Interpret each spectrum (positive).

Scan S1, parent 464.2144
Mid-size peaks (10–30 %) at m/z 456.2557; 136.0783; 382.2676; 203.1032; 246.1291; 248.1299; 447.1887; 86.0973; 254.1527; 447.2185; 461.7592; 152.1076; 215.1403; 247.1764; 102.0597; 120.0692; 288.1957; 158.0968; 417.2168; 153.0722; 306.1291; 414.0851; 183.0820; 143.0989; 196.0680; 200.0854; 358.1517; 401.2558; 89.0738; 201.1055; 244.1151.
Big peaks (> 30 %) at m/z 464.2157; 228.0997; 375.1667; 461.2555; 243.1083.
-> Neutral losses: NH3 to 447.1887. By mass alone: 158.0968 C11H12N+, 152.1076 C9H14NO+, 86.0973 C5H12N+. No formula scored well. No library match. RT = 131 s

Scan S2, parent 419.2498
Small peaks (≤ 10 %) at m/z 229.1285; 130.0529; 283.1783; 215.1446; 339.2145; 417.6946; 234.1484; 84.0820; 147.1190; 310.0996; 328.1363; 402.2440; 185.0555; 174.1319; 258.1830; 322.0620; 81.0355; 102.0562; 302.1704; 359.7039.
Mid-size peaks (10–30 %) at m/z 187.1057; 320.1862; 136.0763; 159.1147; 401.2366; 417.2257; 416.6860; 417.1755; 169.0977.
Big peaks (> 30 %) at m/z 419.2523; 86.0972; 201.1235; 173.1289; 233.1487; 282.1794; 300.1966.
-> Ion formula probably C18H35N4O7+. RT = 131 s.
Fragment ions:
86.0972: C5H12N+
102.0562: C4H8NO2+
130.0529: C8H6N2+•
136.0763: C8H10NO+
169.0977: C8H13N2O2+
173.1289: C8H17N2O2+
185.0555: C7H9N2O4+
201.1235: C9H17N2O3+
215.1446: C15H19O+
258.1830: C12H24N3O3+
283.1783: C13H23N4O3+
300.1966: C17H24N4O+•
320.1862: C16H24N4O3+•
339.2145: C14H31N2O7+
419.2523: precursor

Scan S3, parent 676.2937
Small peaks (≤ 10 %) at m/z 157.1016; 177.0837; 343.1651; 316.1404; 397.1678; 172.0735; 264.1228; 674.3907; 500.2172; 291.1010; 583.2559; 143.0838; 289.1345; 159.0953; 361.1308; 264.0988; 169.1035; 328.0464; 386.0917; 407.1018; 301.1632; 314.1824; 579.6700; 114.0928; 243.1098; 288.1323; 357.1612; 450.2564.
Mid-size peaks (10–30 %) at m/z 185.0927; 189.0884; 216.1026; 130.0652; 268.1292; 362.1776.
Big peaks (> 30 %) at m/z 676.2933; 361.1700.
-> By mass alone: 157.1016 C12H13+, 130.0652 C9H8N+. No formula scored well. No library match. RT = 134 s

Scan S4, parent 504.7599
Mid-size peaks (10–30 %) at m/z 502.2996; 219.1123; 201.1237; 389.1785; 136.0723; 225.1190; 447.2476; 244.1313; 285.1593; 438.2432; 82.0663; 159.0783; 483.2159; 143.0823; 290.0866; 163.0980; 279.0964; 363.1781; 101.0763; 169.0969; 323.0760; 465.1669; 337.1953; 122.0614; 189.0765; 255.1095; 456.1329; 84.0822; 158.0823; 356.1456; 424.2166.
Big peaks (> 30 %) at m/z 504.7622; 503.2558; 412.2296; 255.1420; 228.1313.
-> By mass alone: 158.0823 C7H12NO3+, 143.0823 C6H11N2O2+. No formula scored well. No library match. RT = 134 s

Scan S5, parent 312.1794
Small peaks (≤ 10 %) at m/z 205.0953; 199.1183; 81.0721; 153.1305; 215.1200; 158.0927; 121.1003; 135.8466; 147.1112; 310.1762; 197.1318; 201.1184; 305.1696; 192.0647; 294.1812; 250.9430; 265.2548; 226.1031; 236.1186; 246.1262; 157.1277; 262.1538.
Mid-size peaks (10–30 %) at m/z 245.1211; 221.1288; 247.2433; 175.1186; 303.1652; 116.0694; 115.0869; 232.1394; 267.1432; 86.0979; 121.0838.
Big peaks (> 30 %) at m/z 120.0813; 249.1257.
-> By mass alone: 120.0813 C8H10N+, 115.0869 C5H11N2O+. No formula scored well. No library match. RT = 135 s

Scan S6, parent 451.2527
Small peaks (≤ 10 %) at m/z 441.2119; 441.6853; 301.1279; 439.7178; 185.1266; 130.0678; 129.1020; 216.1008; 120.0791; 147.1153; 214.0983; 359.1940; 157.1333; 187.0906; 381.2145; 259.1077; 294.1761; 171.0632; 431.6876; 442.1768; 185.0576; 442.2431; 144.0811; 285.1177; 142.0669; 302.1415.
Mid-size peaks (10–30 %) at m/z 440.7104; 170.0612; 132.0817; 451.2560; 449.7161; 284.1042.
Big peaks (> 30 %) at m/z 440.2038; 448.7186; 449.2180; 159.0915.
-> Ion formula probably C20H36N4NaO6+. Another ion of the same compound would help confirm this. Much of the strong signal is not assigned to this ion. RT = 138 s

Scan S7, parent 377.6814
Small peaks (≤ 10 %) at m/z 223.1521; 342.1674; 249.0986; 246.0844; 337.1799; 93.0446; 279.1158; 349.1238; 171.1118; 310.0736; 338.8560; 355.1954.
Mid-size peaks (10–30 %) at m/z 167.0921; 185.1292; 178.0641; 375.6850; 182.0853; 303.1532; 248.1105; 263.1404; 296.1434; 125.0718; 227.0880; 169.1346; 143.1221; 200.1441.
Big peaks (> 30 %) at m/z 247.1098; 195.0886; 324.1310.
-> By mass alone: 169.1346 C9H17N2O+, 167.0921 C6H15O5+, 125.0718 C6H9N2O+, 93.0446 C5H5N2+. No formula scored well. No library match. RT = 151 s

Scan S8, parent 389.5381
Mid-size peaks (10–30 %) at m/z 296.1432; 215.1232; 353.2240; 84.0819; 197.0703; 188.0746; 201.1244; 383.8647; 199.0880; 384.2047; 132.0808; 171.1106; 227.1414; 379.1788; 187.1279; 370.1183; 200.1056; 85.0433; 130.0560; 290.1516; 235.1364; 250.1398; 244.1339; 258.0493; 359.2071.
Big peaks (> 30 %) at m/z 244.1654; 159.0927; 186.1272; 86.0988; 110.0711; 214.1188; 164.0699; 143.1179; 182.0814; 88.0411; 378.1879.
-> By mass alone: 159.0927 C10H11N2+, 132.0808 C9H10N+, 110.0711 C5H8N3+. No formula scored well. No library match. RT = 156 s

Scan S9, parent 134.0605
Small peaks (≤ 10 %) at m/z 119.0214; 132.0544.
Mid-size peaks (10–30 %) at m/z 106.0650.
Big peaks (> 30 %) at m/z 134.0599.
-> Ion formula probably C8H8NO+. RT = 157 s

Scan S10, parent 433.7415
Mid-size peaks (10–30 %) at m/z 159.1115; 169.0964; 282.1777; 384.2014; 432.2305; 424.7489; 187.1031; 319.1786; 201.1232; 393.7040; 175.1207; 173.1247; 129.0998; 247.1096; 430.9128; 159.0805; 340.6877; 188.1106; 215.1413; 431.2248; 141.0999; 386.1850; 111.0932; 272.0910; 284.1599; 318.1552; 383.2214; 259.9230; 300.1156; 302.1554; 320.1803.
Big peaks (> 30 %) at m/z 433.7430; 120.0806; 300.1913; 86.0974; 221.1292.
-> By mass alone: 120.0806 C8H10N+, 86.0974 C5H12N+. No formula scored well. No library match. RT = 163 s

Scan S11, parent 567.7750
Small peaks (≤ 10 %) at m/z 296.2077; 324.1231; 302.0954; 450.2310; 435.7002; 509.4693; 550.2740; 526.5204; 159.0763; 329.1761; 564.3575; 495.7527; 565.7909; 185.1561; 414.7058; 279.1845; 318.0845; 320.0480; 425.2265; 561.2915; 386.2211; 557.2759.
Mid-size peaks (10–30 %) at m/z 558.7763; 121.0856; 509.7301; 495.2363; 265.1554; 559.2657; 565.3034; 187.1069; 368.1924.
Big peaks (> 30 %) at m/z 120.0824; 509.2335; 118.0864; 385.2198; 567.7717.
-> By mass alone: 159.0763 C6H11N2O3+, 118.0864 C5H12NO2+. No formula scored well. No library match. RT = 178 s

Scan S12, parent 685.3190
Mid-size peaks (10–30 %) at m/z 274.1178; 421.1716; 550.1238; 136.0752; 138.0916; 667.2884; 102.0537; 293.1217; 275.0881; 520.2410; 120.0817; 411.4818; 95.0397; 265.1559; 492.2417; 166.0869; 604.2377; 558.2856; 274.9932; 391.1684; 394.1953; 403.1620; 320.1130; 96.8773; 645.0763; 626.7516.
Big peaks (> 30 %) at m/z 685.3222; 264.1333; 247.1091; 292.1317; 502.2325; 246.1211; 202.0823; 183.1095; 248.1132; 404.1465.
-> Ion formula probably C33H45N6O10+. RT = 183 s.
Chance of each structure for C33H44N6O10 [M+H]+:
CC(C)CC(NC(=O)C(Cc1ccccc1)NC(=O)CNC(=O)C(C)NC(=O)C(N)Cc1ccc(O)cc1)C(=O)NC(CC(=O)O)C(=O)O, p=0.09
CC(C)C(NC(=O)C(CCC(=O)O)NC(=O)C(N)Cc1ccccc1)C(=O)NC(Cc1ccc(O)cc1)C(=O)NC(CCC(N)=O)C(=O)O, p=0.07
CC(NC(=O)C(C)NC(=O)C(Cc1ccc(O)cc1)NC(=O)C(N)CC(=O)O)C(=O)NC(Cc1ccccc1)C(=O)NC(C(=O)O)C(C)C, p=0.06
CCC(C)C(NC(=O)C(Cc1ccccc1)NC(=O)CNC(=O)C(C)NC(=O)C(N)Cc1ccc(O)cc1)C(=O)NC(CC(=O)O)C(=O)O, p=0.05
not listed, p=0.73
Fragment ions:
120.0817: C8H10N+
138.0916: C8H12NO+
166.0869: C9H12NO2+
183.1095: C4H15N4O4+
202.0823: C7H12N3O4+
246.1211: C8H16N5O4+
247.1091: C13H15N2O3+
248.1132: C10H18NO6+
265.1559: C14H21N2O3+
275.0881: C10H15N2O7+
293.1217: C8H17N6O6+
320.1130: C16H18NO6+
394.1953: C14H28N5O8+
404.1465: C19H22N3O7+
421.1716: C19H25N4O7+
520.2410: C24H34N5O8+
667.2884: C33H41N5O10+•
685.3222: precursor

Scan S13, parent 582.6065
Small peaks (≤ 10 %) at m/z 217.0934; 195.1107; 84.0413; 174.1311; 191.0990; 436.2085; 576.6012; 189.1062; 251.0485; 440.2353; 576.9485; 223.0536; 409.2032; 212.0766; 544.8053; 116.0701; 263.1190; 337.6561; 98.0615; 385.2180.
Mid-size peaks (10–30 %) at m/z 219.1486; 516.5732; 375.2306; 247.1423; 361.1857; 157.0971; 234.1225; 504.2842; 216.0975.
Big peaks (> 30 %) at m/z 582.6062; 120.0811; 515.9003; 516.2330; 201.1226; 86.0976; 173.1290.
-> By mass alone: 173.1290 C8H17N2O2+, 120.0811 C8H10N+. No formula scored well. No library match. RT = 183 s

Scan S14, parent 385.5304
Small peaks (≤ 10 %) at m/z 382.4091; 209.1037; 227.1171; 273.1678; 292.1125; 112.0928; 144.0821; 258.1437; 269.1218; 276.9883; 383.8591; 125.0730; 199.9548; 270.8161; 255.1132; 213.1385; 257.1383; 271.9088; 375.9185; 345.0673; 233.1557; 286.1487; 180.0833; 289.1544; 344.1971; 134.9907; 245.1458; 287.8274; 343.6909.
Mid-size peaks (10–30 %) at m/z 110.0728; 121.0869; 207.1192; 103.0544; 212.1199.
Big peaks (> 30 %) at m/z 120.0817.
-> By mass alone: 120.0817 C8H10N+, 103.0544 C8H7+. No formula scored well. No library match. RT = 187 s

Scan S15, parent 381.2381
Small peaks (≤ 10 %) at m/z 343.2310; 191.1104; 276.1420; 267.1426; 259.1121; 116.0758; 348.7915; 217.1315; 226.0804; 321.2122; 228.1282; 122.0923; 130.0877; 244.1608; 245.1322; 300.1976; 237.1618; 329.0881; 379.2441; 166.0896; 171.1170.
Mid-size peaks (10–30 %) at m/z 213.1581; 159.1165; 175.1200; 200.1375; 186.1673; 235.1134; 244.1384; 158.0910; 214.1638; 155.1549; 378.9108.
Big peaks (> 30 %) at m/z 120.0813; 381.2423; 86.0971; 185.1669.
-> By mass alone: 171.1170 C13H15+, 155.1549 C9H19N2+, 120.0813 C8H10N+, 86.0971 C5H12N+. No formula scored well. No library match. RT = 191 s

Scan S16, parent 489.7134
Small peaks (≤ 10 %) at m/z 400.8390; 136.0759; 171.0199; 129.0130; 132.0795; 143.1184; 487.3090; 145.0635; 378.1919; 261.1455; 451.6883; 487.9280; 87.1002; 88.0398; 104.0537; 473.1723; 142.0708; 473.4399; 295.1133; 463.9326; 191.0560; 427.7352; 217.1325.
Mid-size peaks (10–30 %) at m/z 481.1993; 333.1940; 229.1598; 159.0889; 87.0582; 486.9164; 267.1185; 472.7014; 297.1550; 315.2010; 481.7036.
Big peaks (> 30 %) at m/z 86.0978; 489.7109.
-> By mass alone: 143.1184 C7H15N2O+, 136.0759 C8H10NO+, 88.0398 C3H6NO2+. No formula scored well. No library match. RT = 191 s

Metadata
Organism or sample type: Mus musculus
Mass spectrometer: maXis
Sample: time: 11 months; extract: ethanol-water (9:1); strain: C57Bl/6; genotype: wild type; method: reverse phase C18, ESI positive, maXis Impact HD; treatment: high-fat diet; material: feces; antibiotics: none; health: NASH, obesity, HCC
Dataset: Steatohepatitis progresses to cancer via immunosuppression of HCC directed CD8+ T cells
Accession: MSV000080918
